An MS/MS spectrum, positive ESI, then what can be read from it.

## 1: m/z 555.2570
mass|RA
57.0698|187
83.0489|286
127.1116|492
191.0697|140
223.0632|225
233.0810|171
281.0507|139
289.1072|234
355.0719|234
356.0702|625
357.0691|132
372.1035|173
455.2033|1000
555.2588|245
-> Small ions: 127.1116 C8H15O+, 83.0489 C5H7O+, 57.0698 C4H9+. No confident formula. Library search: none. Observed at 325 s.

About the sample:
Source: Thapsia garganica
Preparation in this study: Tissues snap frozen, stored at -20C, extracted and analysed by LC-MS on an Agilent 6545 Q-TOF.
Study: Thapsia Chemical Defense
